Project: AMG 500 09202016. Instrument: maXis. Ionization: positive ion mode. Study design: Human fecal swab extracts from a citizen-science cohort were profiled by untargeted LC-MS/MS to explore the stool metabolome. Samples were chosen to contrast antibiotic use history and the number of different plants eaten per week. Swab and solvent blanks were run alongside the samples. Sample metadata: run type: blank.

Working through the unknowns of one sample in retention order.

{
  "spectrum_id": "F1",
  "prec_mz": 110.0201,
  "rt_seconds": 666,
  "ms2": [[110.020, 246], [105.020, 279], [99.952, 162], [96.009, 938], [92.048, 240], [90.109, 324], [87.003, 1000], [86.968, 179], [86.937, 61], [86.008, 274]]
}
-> Probably not a sample metabolite as such: magnesium adduct ion, MgC2H4N3O+. A better scan would help confirm this. Estimated probability 0.90.

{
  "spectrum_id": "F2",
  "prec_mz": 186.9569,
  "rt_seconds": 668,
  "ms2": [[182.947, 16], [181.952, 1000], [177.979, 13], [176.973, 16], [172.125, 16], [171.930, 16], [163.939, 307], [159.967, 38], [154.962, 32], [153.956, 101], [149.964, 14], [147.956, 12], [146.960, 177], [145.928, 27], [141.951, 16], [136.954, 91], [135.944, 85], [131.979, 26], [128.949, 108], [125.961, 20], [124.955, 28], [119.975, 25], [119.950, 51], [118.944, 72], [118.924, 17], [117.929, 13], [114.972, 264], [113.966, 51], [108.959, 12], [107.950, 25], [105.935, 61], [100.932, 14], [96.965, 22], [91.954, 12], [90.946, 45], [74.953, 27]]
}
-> Reads as inorganic or metal-containing ion. Estimated probability 0.80.

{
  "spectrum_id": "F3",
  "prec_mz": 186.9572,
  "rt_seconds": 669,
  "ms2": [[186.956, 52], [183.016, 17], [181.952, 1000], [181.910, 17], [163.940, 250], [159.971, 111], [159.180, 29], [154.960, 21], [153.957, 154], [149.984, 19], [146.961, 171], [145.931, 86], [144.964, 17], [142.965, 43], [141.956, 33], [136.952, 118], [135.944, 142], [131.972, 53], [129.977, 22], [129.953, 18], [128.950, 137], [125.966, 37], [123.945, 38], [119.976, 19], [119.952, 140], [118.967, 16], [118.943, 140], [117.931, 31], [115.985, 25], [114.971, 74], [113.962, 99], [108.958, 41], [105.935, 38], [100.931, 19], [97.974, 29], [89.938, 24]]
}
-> Reads as inorganic or metal-containing ion. Estimated probability 0.80.

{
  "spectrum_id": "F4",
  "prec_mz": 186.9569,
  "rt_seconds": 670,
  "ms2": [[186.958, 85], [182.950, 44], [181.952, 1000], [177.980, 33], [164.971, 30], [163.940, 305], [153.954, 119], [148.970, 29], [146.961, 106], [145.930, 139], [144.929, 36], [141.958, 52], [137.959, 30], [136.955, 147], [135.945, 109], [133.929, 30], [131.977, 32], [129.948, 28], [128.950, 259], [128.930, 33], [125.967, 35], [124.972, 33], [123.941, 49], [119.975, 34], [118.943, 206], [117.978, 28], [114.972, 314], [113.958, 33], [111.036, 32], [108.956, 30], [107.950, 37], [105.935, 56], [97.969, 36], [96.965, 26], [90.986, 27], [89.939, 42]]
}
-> Reads as inorganic or metal-containing ion. Estimated probability 0.80.

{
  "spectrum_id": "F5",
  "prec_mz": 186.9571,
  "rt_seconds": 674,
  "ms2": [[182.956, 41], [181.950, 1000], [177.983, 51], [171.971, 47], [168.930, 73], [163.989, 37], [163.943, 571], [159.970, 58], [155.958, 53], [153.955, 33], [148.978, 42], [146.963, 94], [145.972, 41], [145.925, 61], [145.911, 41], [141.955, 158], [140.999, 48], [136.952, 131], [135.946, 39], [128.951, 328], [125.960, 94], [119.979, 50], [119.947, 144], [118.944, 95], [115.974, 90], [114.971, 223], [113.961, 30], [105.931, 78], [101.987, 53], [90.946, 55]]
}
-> Reads as inorganic or metal-containing ion. Estimated probability 0.80.

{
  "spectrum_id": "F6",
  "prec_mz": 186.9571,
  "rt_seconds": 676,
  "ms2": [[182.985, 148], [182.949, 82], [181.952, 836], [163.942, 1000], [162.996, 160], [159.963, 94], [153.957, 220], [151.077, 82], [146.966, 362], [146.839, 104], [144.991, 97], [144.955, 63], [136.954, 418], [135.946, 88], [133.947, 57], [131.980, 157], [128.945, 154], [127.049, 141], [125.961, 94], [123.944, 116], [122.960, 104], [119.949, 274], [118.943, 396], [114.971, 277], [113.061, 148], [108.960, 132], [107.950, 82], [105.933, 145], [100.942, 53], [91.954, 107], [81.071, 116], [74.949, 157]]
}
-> Reads as inorganic or metal-containing ion. Estimated probability 0.80.

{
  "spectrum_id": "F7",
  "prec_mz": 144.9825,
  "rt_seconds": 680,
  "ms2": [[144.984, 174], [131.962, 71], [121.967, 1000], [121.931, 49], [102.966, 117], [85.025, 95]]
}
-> Ion formula probably C5H2N2NaS+. Some main peaks are unassigned, so the spectrum may be mixed.

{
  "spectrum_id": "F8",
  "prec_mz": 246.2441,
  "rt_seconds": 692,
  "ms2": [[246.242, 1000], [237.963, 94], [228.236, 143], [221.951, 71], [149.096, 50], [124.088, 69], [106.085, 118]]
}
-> Ion formula probably C14H32NO2+. A better scan would help confirm this.

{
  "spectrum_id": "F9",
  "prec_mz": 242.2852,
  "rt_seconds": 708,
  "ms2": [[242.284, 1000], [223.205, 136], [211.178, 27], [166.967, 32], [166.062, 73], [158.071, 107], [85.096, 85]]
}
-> Ion formula C16H36N+; adduct and structure open. A better scan would help confirm this.

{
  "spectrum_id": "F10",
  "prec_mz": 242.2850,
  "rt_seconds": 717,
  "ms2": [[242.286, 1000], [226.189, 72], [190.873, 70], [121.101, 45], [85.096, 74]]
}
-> Ion formula probably C16H36N+.

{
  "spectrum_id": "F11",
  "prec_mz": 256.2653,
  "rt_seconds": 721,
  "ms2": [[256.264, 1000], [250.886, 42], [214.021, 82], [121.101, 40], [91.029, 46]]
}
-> Ion formula probably C16H34NO+. A better scan would help confirm this.

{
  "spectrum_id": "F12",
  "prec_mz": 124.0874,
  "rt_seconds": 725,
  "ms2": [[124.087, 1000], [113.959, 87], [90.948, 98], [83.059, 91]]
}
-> Ion formula probably C6H10N3+. A better scan would help confirm this.

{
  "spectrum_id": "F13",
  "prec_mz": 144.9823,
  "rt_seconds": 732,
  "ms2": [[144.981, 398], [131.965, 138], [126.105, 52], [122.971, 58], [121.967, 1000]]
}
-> Reads as inorganic or metal-containing ion. Estimated probability 0.80.

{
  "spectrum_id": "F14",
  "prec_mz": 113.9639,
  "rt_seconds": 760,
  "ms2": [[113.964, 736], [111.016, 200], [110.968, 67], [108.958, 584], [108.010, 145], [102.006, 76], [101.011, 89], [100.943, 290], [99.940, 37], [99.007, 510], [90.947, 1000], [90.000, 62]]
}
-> Reads as inorganic or metal-containing ion. Estimated probability 0.80.

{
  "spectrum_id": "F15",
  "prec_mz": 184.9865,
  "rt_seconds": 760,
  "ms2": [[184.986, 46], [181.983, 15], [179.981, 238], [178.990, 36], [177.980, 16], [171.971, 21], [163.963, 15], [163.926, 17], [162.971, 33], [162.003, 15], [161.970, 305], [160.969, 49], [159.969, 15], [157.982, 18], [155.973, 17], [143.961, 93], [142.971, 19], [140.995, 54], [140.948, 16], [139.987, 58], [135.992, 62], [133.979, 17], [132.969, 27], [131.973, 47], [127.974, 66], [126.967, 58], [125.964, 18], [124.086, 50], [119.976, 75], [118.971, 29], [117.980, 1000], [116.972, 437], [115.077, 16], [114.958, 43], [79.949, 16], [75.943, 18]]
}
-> Reads as inorganic or metal-containing ion. Estimated probability 0.80.

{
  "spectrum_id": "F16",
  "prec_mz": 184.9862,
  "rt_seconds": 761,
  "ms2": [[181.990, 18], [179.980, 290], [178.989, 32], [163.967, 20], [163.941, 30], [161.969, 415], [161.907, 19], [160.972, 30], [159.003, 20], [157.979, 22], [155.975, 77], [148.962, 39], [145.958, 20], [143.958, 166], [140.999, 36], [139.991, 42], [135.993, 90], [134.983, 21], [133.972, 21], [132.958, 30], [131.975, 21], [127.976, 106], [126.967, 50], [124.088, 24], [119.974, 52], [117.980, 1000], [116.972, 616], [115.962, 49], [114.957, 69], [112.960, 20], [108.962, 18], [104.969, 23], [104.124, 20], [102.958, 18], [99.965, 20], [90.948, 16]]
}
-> Reads as inorganic or metal-containing ion. Estimated probability 0.80.
